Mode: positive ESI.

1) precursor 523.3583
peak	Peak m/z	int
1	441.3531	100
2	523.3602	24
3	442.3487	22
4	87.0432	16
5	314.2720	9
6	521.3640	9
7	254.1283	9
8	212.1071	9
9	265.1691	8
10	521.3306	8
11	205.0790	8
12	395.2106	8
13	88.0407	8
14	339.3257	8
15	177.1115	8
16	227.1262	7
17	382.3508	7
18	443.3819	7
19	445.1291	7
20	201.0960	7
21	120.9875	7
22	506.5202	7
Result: Ion formula probably C28H52NaO7+. Elutes at 8.0 min.
Assigned peaks: m/z 523.3602 C28H52NaO7+ precursor | m/z 339.3257 C22H43O2+ | m/z 87.0432 C4H7O2+

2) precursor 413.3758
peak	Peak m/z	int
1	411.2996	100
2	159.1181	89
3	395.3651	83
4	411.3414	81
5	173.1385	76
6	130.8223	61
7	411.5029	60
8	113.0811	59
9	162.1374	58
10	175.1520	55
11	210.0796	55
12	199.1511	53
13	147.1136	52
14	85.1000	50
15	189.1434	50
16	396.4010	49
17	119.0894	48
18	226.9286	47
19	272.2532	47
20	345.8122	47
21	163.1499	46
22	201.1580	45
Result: Ion formula probably C29H49O+. Some main peaks are unassigned, so the spectrum may be mixed. Elutes at 8.6 min.

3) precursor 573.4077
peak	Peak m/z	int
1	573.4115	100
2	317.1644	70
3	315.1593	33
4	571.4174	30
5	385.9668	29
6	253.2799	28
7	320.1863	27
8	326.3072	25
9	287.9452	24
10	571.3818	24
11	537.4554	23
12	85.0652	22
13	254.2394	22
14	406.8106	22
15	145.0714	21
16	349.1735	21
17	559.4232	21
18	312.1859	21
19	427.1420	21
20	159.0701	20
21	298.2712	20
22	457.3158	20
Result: By mass alone: 85.0652 C5H9O+. Elutes at 9.0 min.

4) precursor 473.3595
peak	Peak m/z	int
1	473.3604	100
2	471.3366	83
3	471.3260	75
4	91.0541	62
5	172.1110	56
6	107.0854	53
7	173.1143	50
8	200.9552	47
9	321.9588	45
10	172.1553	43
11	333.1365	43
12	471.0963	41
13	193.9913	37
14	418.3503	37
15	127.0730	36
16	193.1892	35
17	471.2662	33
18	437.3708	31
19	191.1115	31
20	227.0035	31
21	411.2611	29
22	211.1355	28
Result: By mass alone: 107.0854 C8H11+, 91.0541 C7H7+. Elutes at 9.1 min.

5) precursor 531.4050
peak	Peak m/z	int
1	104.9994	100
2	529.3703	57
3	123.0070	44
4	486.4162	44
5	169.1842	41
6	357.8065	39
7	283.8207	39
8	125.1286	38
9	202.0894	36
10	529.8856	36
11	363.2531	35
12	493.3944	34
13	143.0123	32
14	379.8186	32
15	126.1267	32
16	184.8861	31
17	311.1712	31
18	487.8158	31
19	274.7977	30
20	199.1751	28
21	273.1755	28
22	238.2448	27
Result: Ion formula probably C30H59O5S+. Some main peaks are unassigned, so the spectrum may be mixed. Elutes at 9.4 min.

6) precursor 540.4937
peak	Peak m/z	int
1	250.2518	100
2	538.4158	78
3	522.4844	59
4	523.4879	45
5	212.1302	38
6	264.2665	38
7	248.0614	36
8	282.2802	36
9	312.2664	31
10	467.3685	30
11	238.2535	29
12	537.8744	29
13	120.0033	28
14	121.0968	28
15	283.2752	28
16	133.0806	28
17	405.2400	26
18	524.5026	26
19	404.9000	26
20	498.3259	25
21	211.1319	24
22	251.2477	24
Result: Ion formula probably C33H66NO4+. A better scan would help confirm this. Some main peaks are unassigned, so the spectrum may be mixed. Elutes at 9.4 min.

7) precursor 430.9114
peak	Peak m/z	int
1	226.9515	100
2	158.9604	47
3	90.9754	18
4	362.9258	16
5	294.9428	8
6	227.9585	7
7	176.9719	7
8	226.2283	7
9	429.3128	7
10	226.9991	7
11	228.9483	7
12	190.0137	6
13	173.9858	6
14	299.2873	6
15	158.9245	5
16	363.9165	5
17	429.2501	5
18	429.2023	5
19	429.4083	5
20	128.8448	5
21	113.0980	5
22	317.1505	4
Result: Likely inorganic or metal-containing ion. Elutes at 9.9 min.

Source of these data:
Sample origin: Homo sapiens
Instrument: maXis
Preparation in this study: Moist swabs (50% ethanol) extracted in ethanol-water 1:1; reverse phase C18 LC, positive electrospray on a maXis Impact HD QTOF; amitriptyline as internal standard.
Material: skin swab, middle finger
Clinical group: healthy
Extract: ethanol-water (1:1)
Method: C18 reverse phase, ESI positive, maXis Impact HD
Dataset: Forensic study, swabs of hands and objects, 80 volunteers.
